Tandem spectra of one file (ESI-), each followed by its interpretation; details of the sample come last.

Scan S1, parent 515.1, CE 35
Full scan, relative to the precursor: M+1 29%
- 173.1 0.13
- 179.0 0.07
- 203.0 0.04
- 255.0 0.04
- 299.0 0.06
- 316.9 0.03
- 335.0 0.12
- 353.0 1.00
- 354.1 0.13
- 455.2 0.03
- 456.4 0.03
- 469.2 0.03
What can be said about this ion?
Tentative composition C25H23O12-. This spectrum alone may not be enough to confirm it. (p = 0.76). RT = 2519 s.
Candidates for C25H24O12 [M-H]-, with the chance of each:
- 0.56 3,4-di-O-caffeoylquinic acid, O=C(C=Cc1ccc(O)c(O)c1)OC1CC(O)(C(=O)O)CC(O)C1OC(=O)C=Cc1ccc(O)c(O)c1
- 0.04 Isochlorogenic acid A, O=C(C=Cc1ccc(O)c(O)c1)OC1CC(O)(C(=O)O)CC(OC(=O)C=Cc2ccc(O)c(O)c2)C1O
- 0.40 none of these

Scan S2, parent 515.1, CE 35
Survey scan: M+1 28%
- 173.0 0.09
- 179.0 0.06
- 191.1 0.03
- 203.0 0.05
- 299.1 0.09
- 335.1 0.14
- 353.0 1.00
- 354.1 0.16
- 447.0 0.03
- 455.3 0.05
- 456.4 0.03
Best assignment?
Tentative composition C25H23O12-. This spectrum alone may not be enough to confirm it. RT = 2532 s

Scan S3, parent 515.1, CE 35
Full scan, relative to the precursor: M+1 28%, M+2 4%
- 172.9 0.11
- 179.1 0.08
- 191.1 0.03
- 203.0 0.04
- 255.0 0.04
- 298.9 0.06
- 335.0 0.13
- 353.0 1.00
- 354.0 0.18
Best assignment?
Tentatively 3,4-di-O-caffeoylquinic acid, O=C(C=Cc1ccc(O)c(O)c1)OC1CC(O)(C(=O)O)CC(O)C1OC(=O)C=Cc1ccc(O)c(O)c1 (C25H24O12, [M-H]-). This spectrum alone may not be enough to confirm it. (p = 0.54). RT = 2564 s.
Candidates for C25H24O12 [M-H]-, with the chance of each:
- 0.54 3,4-di-O-caffeoylquinic acid, O=C(C=Cc1ccc(O)c(O)c1)OC1CC(O)(C(=O)O)CC(O)C1OC(=O)C=Cc1ccc(O)c(O)c1
- 0.04 Isochlorogenic acid A, O=C(C=Cc1ccc(O)c(O)c1)OC1CC(O)(C(=O)O)CC(OC(=O)C=Cc2ccc(O)c(O)c2)C1O
- 0.42 none of these

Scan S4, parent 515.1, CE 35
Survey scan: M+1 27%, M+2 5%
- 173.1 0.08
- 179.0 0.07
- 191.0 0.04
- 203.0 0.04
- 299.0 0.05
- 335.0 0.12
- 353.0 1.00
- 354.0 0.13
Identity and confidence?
Tentative composition C25H23O12-. This spectrum alone may not be enough to confirm it. RT = 2559 s

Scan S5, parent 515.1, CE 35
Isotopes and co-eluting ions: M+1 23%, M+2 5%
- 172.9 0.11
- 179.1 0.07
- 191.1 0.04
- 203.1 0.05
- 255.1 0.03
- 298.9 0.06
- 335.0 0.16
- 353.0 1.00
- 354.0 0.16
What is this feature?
Tentative composition C25H23O12-. This spectrum alone may not be enough to confirm it. RT = 2554 s

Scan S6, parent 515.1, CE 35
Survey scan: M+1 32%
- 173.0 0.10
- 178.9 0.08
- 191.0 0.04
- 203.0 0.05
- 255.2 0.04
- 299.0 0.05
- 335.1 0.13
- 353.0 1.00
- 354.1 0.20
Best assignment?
Tentative composition C25H23O12-. This spectrum alone may not be enough to confirm it. RT = 2548 s

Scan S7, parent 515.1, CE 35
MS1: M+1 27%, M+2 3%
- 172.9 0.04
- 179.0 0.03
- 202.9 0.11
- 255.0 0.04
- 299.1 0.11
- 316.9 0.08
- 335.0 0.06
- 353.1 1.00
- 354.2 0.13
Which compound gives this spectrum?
Tentative composition C25H23O12-. This spectrum alone may not be enough to confirm it. RT = 2097 s

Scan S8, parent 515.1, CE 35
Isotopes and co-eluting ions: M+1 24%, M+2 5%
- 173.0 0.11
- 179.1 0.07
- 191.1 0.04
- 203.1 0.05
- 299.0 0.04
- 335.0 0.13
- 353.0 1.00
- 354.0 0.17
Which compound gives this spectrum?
Tentative composition C25H23O12-. This spectrum alone may not be enough to confirm it. RT = 2561 s

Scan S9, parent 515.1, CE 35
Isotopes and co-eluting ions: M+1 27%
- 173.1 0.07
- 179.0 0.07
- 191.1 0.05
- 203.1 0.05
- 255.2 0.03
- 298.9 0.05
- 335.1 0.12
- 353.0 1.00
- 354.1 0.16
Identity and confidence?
Tentative composition C25H23O12-. This spectrum alone may not be enough to confirm it. (p = 0.77). RT = 2546 s.
Candidates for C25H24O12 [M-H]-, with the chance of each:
- 0.57 3,4-di-O-caffeoylquinic acid, O=C(C=Cc1ccc(O)c(O)c1)OC1CC(O)(C(=O)O)CC(O)C1OC(=O)C=Cc1ccc(O)c(O)c1
- 0.04 Isochlorogenic acid A, O=C(C=Cc1ccc(O)c(O)c1)OC1CC(O)(C(=O)O)CC(OC(=O)C=Cc2ccc(O)c(O)c2)C1O
- 0.39 none of these

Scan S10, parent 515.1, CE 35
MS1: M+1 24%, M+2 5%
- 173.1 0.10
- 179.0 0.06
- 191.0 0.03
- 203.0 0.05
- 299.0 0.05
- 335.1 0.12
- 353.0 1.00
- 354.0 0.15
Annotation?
Tentatively 3,4-di-O-caffeoylquinic acid, O=C(C=Cc1ccc(O)c(O)c1)OC1CC(O)(C(=O)O)CC(O)C1OC(=O)C=Cc1ccc(O)c(O)c1 (C25H24O12, [M-H]-). This spectrum alone may not be enough to confirm it. (p = 0.54). RT = 2550 s.
Candidates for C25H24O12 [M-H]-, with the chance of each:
- 0.54 3,4-di-O-caffeoylquinic acid, O=C(C=Cc1ccc(O)c(O)c1)OC1CC(O)(C(=O)O)CC(O)C1OC(=O)C=Cc1ccc(O)c(O)c1
- 0.04 Isochlorogenic acid A, O=C(C=Cc1ccc(O)c(O)c1)OC1CC(O)(C(=O)O)CC(OC(=O)C=Cc2ccc(O)c(O)c2)C1O
- 0.42 none of these

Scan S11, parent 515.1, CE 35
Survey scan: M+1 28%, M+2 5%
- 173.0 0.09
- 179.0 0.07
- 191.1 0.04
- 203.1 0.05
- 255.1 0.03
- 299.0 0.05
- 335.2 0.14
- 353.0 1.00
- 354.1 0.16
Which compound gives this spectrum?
Tentatively 3,4-di-O-caffeoylquinic acid, O=C(C=Cc1ccc(O)c(O)c1)OC1CC(O)(C(=O)O)CC(O)C1OC(=O)C=Cc1ccc(O)c(O)c1 (C25H24O12, [M-H]-). This spectrum alone may not be enough to confirm it. (p = 0.54). RT = 2556 s.
Candidates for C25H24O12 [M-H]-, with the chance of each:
- 0.54 3,4-di-O-caffeoylquinic acid, O=C(C=Cc1ccc(O)c(O)c1)OC1CC(O)(C(=O)O)CC(O)C1OC(=O)C=Cc1ccc(O)c(O)c1
- 0.04 Isochlorogenic acid A, O=C(C=Cc1ccc(O)c(O)c1)OC1CC(O)(C(=O)O)CC(OC(=O)C=Cc2ccc(O)c(O)c2)C1O
- 0.42 none of these

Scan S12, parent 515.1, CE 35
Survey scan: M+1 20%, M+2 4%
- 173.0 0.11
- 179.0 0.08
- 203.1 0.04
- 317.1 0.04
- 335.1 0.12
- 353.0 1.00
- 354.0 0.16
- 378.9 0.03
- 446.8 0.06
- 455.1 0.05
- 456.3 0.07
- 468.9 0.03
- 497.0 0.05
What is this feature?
Tentatively 3,4-di-O-caffeoylquinic acid, O=C(C=Cc1ccc(O)c(O)c1)OC1CC(O)(C(=O)O)CC(O)C1OC(=O)C=Cc1ccc(O)c(O)c1 (C25H24O12, [M-H]-). This spectrum alone may not be enough to confirm it. (p = 0.53). RT = 2528 s.
Candidates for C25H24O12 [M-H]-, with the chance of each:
- 0.53 3,4-di-O-caffeoylquinic acid, O=C(C=Cc1ccc(O)c(O)c1)OC1CC(O)(C(=O)O)CC(O)C1OC(=O)C=Cc1ccc(O)c(O)c1
- 0.04 Isochlorogenic acid A, O=C(C=Cc1ccc(O)c(O)c1)OC1CC(O)(C(=O)O)CC(OC(=O)C=Cc2ccc(O)c(O)c2)C1O
- 0.43 none of these

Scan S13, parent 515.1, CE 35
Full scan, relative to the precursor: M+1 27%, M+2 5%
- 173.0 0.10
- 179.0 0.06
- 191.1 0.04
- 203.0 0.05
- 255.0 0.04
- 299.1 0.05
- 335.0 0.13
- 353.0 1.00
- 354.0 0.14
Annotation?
Tentative composition C25H23O12-. This spectrum alone may not be enough to confirm it. RT = 2557 s

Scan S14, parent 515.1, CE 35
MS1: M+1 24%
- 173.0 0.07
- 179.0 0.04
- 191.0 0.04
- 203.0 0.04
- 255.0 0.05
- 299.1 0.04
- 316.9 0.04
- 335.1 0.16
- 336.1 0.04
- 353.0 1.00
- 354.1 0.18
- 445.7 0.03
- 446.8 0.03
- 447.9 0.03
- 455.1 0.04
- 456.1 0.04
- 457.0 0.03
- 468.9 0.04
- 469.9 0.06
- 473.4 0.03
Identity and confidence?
Tentatively 3,4-di-O-caffeoylquinic acid, O=C(C=Cc1ccc(O)c(O)c1)OC1CC(O)(C(=O)O)CC(O)C1OC(=O)C=Cc1ccc(O)c(O)c1 (C25H24O12, [M-H]-). This spectrum alone may not be enough to confirm it. (p = 0.54). RT = 2530 s.
Candidates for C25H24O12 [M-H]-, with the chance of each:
- 0.54 3,4-di-O-caffeoylquinic acid, O=C(C=Cc1ccc(O)c(O)c1)OC1CC(O)(C(=O)O)CC(O)C1OC(=O)C=Cc1ccc(O)c(O)c1
- 0.04 Isochlorogenic acid A, O=C(C=Cc1ccc(O)c(O)c1)OC1CC(O)(C(=O)O)CC(OC(=O)C=Cc2ccc(O)c(O)c2)C1O
- 0.42 none of these

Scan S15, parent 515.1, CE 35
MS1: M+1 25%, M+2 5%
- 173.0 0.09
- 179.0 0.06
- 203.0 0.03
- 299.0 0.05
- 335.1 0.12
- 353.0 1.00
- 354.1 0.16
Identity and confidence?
Tentatively 3,4-di-O-caffeoylquinic acid, O=C(C=Cc1ccc(O)c(O)c1)OC1CC(O)(C(=O)O)CC(O)C1OC(=O)C=Cc1ccc(O)c(O)c1 (C25H24O12, [M-H]-). This spectrum alone may not be enough to confirm it. (p = 0.54). RT = 2562 s.
Candidates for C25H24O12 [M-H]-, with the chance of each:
- 0.54 3,4-di-O-caffeoylquinic acid, O=C(C=Cc1ccc(O)c(O)c1)OC1CC(O)(C(=O)O)CC(O)C1OC(=O)C=Cc1ccc(O)c(O)c1
- 0.04 Isochlorogenic acid A, O=C(C=Cc1ccc(O)c(O)c1)OC1CC(O)(C(=O)O)CC(OC(=O)C=Cc2ccc(O)c(O)c2)C1O
- 0.42 none of these

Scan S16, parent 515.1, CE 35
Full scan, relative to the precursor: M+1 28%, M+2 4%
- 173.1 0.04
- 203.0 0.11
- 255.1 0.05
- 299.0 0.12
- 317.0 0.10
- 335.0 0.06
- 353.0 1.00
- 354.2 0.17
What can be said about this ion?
Tentatively 3,4-di-O-caffeoylquinic acid, O=C(C=Cc1ccc(O)c(O)c1)OC1CC(O)(C(=O)O)CC(O)C1OC(=O)C=Cc1ccc(O)c(O)c1 (C25H24O12, [M-H]-). This spectrum alone may not be enough to confirm it. (p = 0.54). RT = 2104 s.
Candidates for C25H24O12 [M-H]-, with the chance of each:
- 0.54 3,4-di-O-caffeoylquinic acid, O=C(C=Cc1ccc(O)c(O)c1)OC1CC(O)(C(=O)O)CC(O)C1OC(=O)C=Cc1ccc(O)c(O)c1
- 0.04 Isochlorogenic acid A, O=C(C=Cc1ccc(O)c(O)c1)OC1CC(O)(C(=O)O)CC(OC(=O)C=Cc2ccc(O)c(O)c2)C1O
- 0.42 none of these

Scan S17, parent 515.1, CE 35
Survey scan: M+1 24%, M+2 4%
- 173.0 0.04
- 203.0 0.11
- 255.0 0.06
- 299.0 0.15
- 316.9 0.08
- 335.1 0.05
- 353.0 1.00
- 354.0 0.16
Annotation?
Tentatively 3,4-di-O-caffeoylquinic acid, O=C(C=Cc1ccc(O)c(O)c1)OC1CC(O)(C(=O)O)CC(O)C1OC(=O)C=Cc1ccc(O)c(O)c1 (C25H24O12, [M-H]-). This spectrum alone may not be enough to confirm it. (p = 0.54). RT = 2096 s.
Candidates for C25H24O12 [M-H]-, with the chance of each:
- 0.54 3,4-di-O-caffeoylquinic acid, O=C(C=Cc1ccc(O)c(O)c1)OC1CC(O)(C(=O)O)CC(O)C1OC(=O)C=Cc1ccc(O)c(O)c1
- 0.04 Isochlorogenic acid A, O=C(C=Cc1ccc(O)c(O)c1)OC1CC(O)(C(=O)O)CC(OC(=O)C=Cc2ccc(O)c(O)c2)C1O
- 0.42 none of these

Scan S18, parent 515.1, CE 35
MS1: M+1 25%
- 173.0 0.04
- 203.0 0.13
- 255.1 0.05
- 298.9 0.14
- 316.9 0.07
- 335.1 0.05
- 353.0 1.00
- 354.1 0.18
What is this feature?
Tentatively 3,4-di-O-caffeoylquinic acid, O=C(C=Cc1ccc(O)c(O)c1)OC1CC(O)(C(=O)O)CC(O)C1OC(=O)C=Cc1ccc(O)c(O)c1 (C25H24O12, [M-H]-). This spectrum alone may not be enough to confirm it. (p = 0.54). RT = 2098 s.
Candidates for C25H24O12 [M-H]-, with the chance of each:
- 0.54 3,4-di-O-caffeoylquinic acid, O=C(C=Cc1ccc(O)c(O)c1)OC1CC(O)(C(=O)O)CC(O)C1OC(=O)C=Cc1ccc(O)c(O)c1
- 0.04 Isochlorogenic acid A, O=C(C=Cc1ccc(O)c(O)c1)OC1CC(O)(C(=O)O)CC(OC(=O)C=Cc2ccc(O)c(O)c2)C1O
- 0.42 none of these

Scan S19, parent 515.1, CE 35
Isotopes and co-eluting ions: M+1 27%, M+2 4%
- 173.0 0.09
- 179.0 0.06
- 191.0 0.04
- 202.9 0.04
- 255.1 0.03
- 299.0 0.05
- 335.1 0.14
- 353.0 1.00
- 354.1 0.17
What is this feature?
Tentatively 3,4-di-O-caffeoylquinic acid, O=C(C=Cc1ccc(O)c(O)c1)OC1CC(O)(C(=O)O)CC(O)C1OC(=O)C=Cc1ccc(O)c(O)c1 (C25H24O12, [M-H]-). This spectrum alone may not be enough to confirm it. (p = 0.54). RT = 2552 s.
Candidates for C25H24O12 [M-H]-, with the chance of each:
- 0.54 3,4-di-O-caffeoylquinic acid, O=C(C=Cc1ccc(O)c(O)c1)OC1CC(O)(C(=O)O)CC(O)C1OC(=O)C=Cc1ccc(O)c(O)c1
- 0.04 Isochlorogenic acid A, O=C(C=Cc1ccc(O)c(O)c1)OC1CC(O)(C(=O)O)CC(OC(=O)C=Cc2ccc(O)c(O)c2)C1O
- 0.42 none of these

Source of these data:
Acquired on: Thermo Scientific LTQ FT
Accession: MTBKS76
